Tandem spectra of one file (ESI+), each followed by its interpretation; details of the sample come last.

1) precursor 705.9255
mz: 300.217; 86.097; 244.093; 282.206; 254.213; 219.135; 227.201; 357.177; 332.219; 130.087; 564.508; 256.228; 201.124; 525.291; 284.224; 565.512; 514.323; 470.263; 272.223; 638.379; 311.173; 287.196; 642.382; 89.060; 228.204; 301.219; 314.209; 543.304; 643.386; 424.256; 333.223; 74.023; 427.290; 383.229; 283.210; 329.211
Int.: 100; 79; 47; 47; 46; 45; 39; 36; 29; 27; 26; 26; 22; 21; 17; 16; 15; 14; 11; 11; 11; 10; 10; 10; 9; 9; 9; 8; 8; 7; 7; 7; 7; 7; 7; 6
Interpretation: Small ions: 130.087 C6H12NO2+, 89.060 C4H9O2+, 86.097 C5H12N+, 74.023 C2H4NO2+. Formula: undetermined. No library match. Retention 20.7 min.

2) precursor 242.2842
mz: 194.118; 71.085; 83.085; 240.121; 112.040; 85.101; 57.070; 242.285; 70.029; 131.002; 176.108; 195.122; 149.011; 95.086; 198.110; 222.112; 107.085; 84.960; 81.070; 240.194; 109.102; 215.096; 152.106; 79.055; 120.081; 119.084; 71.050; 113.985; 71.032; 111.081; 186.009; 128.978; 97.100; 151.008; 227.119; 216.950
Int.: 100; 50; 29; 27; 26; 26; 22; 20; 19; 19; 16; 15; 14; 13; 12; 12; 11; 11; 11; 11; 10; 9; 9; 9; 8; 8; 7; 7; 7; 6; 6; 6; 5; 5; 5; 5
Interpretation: Composition C16H36N+; not identified further. A better scan would help confirm this. Much of the strong signal is not assigned to this ion. Retention 20.8 min.

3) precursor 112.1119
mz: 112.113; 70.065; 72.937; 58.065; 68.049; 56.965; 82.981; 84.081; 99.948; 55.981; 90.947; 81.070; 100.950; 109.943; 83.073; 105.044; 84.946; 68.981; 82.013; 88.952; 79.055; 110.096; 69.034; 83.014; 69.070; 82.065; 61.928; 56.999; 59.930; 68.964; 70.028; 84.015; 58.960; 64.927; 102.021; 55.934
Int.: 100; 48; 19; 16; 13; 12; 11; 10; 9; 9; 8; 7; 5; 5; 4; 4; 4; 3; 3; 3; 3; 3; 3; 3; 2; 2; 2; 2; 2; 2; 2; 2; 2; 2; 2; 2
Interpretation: Ion C7H14N+, likely [M+H]+ of C7H13N; structure open. Retention 20.8 min.
Assigned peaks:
  112.113 C7H14N+ precursor
  84.081 C5H10N+ (C2H4 lost)
  82.065 C5H8N+ (C2H6 lost)
  81.070 C6H9+ (CH5N lost)
  70.065 C4H8N+ (C3H6 lost)
  69.070 C5H9+ (C2H5N lost)
  68.049 C4H6N+ (C3H8 lost)
  58.065 C3H8N+ (C4H6 lost)

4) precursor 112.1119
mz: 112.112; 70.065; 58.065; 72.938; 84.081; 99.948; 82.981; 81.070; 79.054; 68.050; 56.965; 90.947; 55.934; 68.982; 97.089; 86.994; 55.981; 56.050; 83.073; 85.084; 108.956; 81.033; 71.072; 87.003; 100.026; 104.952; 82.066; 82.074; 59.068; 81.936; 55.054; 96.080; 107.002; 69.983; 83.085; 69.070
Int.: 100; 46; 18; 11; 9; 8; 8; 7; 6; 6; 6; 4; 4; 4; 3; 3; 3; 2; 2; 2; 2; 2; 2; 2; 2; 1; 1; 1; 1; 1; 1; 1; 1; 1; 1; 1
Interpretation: Ion C7H14N+, likely [M+H]+ of C7H13N; structure open. Retention 20.8 min.
Assigned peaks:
  112.112 C7H14N+ precursor
  84.081 C5H10N+ (C2H4 lost)
  81.070 C6H9+ (CH5N lost)
  70.065 C4H8N+ (C3H6 lost)
  68.050 C4H6N+ (C3H8 lost)
  58.065 C3H8N+ (C4H6 lost)
  56.050 C3H6N+ (C4H8 lost)

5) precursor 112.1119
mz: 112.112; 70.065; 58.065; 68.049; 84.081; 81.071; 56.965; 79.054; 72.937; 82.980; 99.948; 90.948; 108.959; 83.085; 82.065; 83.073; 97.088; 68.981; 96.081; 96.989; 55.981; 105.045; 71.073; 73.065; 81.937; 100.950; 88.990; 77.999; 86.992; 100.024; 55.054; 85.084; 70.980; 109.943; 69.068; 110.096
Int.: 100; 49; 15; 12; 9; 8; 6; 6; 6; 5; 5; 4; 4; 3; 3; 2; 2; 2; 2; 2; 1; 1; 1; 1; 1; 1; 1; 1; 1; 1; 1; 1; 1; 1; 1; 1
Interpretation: Ion C7H14N+, likely [M+H]+ of C7H13N; structure open. Retention 20.8 min.
Assigned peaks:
  112.112 C7H14N+ precursor
  84.081 C5H10N+ (C2H4 lost)
  83.085 C6H11+ (CH3N lost)
  82.065 C5H8N+ (C2H6 lost)
  81.071 C6H9+ (CH5N lost)
  70.065 C4H8N+ (C3H6 lost)
  68.049 C4H6N+ (C3H8 lost)
  58.065 C3H8N+ (C4H6 lost)

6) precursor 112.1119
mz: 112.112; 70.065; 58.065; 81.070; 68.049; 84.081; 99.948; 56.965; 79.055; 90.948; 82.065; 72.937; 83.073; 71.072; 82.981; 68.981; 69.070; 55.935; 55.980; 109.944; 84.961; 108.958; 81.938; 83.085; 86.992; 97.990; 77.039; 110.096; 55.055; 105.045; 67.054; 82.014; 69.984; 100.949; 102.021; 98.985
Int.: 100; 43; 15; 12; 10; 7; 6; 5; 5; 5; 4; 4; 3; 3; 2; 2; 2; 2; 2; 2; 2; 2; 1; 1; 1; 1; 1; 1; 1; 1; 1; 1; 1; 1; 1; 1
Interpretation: Ion C7H14N+, likely [M+H]+ of C7H13N; structure open. Retention 20.9 min.
Assigned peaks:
  112.112 C7H14N+ precursor
  84.081 C5H10N+ (C2H4 lost)
  82.065 C5H8N+ (C2H6 lost)
  81.070 C6H9+ (CH5N lost)
  70.065 C4H8N+ (C3H6 lost)
  69.070 C5H9+ (C2H5N lost)
  68.049 C4H6N+ (C3H8 lost)
  58.065 C3H8N+ (C4H6 lost)

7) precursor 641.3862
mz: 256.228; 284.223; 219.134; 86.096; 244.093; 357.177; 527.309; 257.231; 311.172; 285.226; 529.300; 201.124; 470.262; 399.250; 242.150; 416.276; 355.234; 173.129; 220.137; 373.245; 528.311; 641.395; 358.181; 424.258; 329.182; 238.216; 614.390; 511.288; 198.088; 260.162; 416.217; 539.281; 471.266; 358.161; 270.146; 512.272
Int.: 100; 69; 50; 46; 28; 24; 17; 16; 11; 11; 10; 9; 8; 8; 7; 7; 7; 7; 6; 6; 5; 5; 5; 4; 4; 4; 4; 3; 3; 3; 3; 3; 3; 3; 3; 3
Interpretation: Small ions: 173.129 C8H17N2O2+, 86.096 C5H12N+. Formula: undetermined. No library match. Retention 20.9 min.

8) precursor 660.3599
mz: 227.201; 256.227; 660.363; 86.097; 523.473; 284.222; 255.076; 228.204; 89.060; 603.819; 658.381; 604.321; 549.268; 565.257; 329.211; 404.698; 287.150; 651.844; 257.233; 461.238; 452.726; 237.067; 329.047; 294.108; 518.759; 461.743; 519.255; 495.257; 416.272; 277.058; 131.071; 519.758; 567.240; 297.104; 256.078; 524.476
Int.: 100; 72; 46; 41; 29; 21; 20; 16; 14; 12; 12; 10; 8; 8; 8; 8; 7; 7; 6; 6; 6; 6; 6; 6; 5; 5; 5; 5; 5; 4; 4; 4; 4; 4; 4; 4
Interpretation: Small ions: 89.060 C4H9O2+, 86.097 C5H12N+. Formula: undetermined. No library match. Retention 20.9 min.

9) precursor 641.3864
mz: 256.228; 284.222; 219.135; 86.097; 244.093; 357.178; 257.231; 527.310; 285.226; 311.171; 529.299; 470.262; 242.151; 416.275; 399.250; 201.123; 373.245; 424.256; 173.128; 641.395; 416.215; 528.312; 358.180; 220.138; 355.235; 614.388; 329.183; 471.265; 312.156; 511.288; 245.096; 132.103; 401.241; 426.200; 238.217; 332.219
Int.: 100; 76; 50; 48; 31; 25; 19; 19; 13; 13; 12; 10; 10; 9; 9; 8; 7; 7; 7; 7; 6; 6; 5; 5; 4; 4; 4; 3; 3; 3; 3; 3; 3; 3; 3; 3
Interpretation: Small ions: 86.097 C5H12N+. Formula: undetermined. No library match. Retention 20.9 min.

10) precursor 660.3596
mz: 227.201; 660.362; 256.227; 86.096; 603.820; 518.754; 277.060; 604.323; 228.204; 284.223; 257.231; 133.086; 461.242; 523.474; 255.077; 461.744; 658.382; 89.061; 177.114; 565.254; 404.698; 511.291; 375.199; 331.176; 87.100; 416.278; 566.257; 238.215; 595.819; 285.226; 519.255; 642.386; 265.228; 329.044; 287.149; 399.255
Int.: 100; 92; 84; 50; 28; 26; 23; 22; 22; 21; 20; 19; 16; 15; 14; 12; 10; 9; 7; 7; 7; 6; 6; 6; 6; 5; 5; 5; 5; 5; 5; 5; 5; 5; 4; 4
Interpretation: Small ions: 133.086 C6H13O3+, 86.096 C5H12N+. Formula: undetermined. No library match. Retention 21.0 min.

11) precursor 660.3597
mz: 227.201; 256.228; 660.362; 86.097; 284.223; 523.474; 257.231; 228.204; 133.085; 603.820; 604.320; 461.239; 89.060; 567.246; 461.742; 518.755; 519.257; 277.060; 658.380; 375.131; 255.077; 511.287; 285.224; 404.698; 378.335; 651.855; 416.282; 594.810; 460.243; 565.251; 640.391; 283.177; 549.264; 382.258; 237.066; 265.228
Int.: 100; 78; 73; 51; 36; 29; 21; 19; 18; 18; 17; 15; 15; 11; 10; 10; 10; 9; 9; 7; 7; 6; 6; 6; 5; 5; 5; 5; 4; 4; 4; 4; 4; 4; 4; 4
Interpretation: Small ions: 89.060 C4H9O2+, 86.097 C5H12N+. Formula: undetermined. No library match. Retention 21.0 min.

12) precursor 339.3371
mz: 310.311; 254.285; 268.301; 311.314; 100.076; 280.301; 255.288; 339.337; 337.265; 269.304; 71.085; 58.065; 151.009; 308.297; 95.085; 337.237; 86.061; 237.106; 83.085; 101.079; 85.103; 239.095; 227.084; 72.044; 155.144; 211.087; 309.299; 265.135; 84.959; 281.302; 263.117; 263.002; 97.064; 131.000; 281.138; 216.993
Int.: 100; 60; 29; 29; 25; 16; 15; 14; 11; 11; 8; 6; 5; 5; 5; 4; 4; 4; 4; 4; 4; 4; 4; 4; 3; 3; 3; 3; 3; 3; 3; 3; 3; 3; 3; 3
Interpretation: Ion C21H43N2O+, likely [M+H]+ of C21H42N2O; structure open. Retention 21.1 min.
Assigned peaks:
  339.337 C21H43N2O+ precursor
  310.311 C20H40NO+ (CH3N lost)
  308.297 C20H38NO+ (CH5N lost)
  280.301 C19H38N+ (C2H5NO lost)
  268.301 C18H38N+ (C3H5NO lost)
  254.285 C17H36N+ (C4H7NO lost)
  100.076 C5H10NO+
  95.085 C7H11+
  86.061 C4H8NO+
  71.085 C5H11+
  58.065 C3H8N+

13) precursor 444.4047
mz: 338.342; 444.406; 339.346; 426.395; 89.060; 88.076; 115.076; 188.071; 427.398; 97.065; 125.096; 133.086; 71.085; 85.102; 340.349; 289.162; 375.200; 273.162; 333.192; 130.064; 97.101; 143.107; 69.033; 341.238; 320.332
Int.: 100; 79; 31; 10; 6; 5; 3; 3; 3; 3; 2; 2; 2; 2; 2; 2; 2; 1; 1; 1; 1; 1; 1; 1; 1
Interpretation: Ion C26H54NO4+, likely [M+H]+ of C26H53NO4; structure open. Retention 21.1 min.
Ranked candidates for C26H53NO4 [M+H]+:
  CCCCCCCCC=CCCCCCCCCN(CCO)CCOCCOCCO (in silico) 15%
  something else 85%
Assigned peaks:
  444.406 C26H54NO4+ precursor
  426.395 C26H52NO3+ (H2O lost)
  338.342 C22H44NO+
  88.076 C4H10NO+

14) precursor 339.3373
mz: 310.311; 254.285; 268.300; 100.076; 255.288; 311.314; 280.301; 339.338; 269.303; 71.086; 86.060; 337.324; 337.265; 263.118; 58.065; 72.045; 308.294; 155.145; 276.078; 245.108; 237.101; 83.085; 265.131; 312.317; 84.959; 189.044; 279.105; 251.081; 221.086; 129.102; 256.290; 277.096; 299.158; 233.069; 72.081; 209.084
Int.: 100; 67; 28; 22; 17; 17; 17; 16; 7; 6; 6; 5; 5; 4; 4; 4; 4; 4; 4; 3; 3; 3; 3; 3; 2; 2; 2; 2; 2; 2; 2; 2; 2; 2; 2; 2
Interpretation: Ion C21H43N2O+, likely [M+H]+ of C21H42N2O; structure open. Retention 21.1 min.
Assigned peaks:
  339.338 C21H43N2O+ precursor
  310.311 C20H40NO+ (CH3N lost)
  308.294 C20H38NO+ (CH5N lost)
  280.301 C19H38N+ (C2H5NO lost)
  268.300 C18H38N+ (C3H5NO lost)
  254.285 C17H36N+ (C4H7NO lost)
  100.076 C5H10NO+
  86.060 C4H8NO+
  72.045 C3H6NO+
  71.086 C5H11+
  58.065 C3H8N+

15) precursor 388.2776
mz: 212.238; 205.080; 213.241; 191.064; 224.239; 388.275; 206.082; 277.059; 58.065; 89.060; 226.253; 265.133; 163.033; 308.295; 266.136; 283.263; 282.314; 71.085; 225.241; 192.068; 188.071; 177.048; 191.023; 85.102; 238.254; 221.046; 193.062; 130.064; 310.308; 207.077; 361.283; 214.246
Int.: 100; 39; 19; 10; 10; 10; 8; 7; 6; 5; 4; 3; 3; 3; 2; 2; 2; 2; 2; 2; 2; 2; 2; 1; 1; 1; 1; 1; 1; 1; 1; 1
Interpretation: Small ions: 89.060 C4H9O2+, 58.065 C3H8N+. Formula candidates: C23H38N3S+, score 0.12. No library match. Retention 21.1 min.

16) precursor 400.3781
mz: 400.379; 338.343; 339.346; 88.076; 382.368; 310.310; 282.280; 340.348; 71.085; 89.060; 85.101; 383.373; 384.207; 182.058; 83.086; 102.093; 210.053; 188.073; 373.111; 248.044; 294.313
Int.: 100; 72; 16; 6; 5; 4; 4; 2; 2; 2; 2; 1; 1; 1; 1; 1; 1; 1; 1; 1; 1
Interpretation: Tentatively CCCCCCCCC=CCCCCCCCCN(CCO)CCOCCO or a related isomer (C24H49NO3, [M+H]+). Retention 21.1 min.
Ranked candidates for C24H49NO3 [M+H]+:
  CCCCCCCCC=CCCCCCCCCN(CCO)CCOCCO 70%
  something else 30%
Assigned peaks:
  400.379 C24H50NO3+ precursor
  382.368 C24H48NO2+ (H2O lost)
  338.343 C22H44NO+ (C2H6O2 lost)
  310.310 C20H40NO+ (C4H10O2 lost)
  282.280 C18H36NO+
  88.076 C4H10NO+

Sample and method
Source: Pseudomonas fluorescens
MS platform: maXis
Preparation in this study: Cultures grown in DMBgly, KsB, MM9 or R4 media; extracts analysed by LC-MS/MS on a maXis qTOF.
Sample metadata: medium: DMBgly; strain: Pf0-1 LK194 Gac+
Study: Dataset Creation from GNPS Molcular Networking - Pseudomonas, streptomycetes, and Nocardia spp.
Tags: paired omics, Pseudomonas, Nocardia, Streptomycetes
